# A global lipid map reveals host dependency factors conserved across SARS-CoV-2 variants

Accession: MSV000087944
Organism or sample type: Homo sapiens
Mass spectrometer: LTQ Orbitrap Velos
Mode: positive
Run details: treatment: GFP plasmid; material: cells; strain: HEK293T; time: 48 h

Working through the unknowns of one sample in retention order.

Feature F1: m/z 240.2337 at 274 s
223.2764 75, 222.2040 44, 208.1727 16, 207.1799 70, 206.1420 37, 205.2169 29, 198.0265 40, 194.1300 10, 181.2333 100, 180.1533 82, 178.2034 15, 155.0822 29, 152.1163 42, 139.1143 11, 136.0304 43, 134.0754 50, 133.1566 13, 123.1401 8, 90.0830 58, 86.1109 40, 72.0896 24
Ion formula probably C15H30NO+. A better scan would help confirm this. Some main peaks are unassigned, so the spectrum may be mixed.

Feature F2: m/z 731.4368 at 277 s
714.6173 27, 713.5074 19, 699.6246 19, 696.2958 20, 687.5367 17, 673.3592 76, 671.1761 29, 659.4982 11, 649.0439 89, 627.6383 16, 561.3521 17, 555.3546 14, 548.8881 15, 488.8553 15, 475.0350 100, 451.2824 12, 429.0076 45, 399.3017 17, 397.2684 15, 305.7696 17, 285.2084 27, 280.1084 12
Ion formula probably C36H63N2O13+. This ion alone may not settle the call. Some main peaks are unassigned, so the spectrum may be mixed.

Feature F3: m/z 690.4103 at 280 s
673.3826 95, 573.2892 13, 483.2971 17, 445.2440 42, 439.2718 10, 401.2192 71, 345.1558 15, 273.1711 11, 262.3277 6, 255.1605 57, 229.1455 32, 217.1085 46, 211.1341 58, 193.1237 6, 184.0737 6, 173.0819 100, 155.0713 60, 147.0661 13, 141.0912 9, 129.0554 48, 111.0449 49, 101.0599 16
C34H60NO13+; most likely C34H56O13 as [M+NH4]+. No structure assigned. Likely class: Carboxylic acids and derivatives.
Peaks:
- 101.0599 C5H9O2+
- 111.0449 C6H7O2+
- 129.0554 C6H9O3+
- 141.0912 C8H13O2+
- 147.0661 C6H11O4+
- 155.0713 C8H11O3+
- 173.0819 C8H13O4+
- 193.1237 C12H17O2+
- 211.1341 C12H19O3+
- 217.1085 C10H17O5+
- 229.1455 C12H21O4+
- 255.1605 C14H23O4+
- 273.1711 C14H25O5+
- 345.1558 C16H25O8+
- 401.2192 C20H33O8+
- 439.2718 C24H39O7+
- 483.2971 C26H43O8+
- 673.3826 C34H57O13+ (loss of NH3)

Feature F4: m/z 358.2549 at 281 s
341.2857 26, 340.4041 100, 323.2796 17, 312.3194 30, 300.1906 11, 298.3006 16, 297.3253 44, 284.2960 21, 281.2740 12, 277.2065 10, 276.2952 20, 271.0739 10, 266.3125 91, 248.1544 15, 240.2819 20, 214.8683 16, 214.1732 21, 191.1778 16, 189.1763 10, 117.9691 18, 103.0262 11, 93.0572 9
Ion formula probably C26H32N+. A better scan would help confirm this. Some main peaks are unassigned, so the spectrum may be mixed.

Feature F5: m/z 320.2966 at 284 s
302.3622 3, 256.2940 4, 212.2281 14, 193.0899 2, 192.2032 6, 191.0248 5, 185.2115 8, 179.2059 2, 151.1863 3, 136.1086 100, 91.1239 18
Ion formula probably C21H38NO+. A better scan would help confirm this. Some main peaks are unassigned, so the spectrum may be mixed.

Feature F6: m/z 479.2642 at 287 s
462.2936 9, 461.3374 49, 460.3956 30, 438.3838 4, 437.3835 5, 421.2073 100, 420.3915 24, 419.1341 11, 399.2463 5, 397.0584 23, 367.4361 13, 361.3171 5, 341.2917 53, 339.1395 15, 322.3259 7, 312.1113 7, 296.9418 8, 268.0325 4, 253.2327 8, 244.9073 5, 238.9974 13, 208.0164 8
Composition C24H40NaO8+; not identified further. This ion alone may not settle the call. Some main peaks are unassigned, so the spectrum may be mixed.

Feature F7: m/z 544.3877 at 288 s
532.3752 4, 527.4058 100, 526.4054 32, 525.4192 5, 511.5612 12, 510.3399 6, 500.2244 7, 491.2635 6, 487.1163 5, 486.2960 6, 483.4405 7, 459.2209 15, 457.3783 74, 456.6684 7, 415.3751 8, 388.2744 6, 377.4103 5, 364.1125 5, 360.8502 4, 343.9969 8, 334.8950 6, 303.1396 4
Ion formula probably C29H54NO8+. A better scan would help confirm this. Some main peaks are unassigned, so the spectrum may be mixed.

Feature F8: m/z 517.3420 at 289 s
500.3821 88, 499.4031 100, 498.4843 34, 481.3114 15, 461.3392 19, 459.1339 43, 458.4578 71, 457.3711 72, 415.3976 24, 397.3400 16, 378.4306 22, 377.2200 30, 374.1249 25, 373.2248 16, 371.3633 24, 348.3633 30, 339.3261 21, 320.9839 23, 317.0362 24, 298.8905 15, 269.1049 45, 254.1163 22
Ion formula probably C28H45N4O5+. A better scan would help confirm this. Some main peaks are unassigned, so the spectrum may be mixed.

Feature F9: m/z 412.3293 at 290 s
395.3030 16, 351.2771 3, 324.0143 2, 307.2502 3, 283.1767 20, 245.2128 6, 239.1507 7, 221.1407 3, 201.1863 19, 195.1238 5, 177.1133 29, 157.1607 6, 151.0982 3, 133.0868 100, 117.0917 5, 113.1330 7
Tentatively CCCCCCCCOCCOCCOCCOCCOCCOCCO (C20H42O7, [M+NH4]+). Likely class: Organooxygen compounds.
Possible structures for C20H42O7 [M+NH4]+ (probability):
- CCCCCCCCOCCOCCOCCOCCOCCOCCO: 0.54
- none of these: 0.46
Peaks:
- 113.1330 C8H17+
- 117.0917 C6H13O2+
- 133.0868 C6H13O3+
- 177.1133 C8H17O4+
- 195.1238 C8H19O5+
- 201.1863 C12H25O2+
- 239.1507 C10H23O6+
- 283.1767 C12H27O7+
- 395.3030 C20H43O7+ (loss of NH3)

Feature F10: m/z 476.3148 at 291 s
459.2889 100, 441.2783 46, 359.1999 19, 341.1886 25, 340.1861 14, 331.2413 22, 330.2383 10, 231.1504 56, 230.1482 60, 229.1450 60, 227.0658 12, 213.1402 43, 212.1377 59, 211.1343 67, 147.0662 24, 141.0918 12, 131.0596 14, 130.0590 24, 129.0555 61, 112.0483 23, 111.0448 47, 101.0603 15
Neutral losses: NH3 to 459.2889, H2O + NH3 to 441.2783. Fragments with one fitting formula: 147.0662 C6H11O4+, 141.0918 C8H13O2+, 129.0555 C6H9O3+, 111.0448 C6H7O2+, 101.0603 C5H9O2+.

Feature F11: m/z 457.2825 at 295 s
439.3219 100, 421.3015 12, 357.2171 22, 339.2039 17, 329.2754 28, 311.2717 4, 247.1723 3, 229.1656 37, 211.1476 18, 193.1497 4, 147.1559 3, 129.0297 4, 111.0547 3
Ion formula probably C24H41O8+. A better scan would help confirm this. Some main peaks are unassigned, so the spectrum may be mixed.

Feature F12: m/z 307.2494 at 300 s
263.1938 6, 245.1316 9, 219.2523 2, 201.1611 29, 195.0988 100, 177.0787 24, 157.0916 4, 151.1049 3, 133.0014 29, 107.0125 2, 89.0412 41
Composition C16H35O5+; not identified further. A better scan would help confirm this. Some main peaks are unassigned, so the spectrum may be mixed.

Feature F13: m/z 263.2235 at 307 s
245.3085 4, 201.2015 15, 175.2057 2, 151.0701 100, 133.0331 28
Ion formula probably C14H31O4+. A better scan would help confirm this. Some main peaks are unassigned, so the spectrum may be mixed.

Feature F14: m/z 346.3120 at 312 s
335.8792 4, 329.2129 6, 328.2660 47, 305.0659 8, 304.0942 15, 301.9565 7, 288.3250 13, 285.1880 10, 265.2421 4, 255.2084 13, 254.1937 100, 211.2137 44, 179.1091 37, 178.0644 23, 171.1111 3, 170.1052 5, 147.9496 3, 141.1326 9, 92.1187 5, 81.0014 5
Ion formula probably C23H40NO+. A better scan would help confirm this. Some main peaks are unassigned, so the spectrum may be mixed.

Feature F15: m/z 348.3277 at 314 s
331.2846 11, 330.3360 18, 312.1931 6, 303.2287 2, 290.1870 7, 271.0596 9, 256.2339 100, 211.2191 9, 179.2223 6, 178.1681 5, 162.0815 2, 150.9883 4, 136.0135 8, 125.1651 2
Ion formula probably C23H42NO+. A better scan would help confirm this. Some main peaks are unassigned, so the spectrum may be mixed.
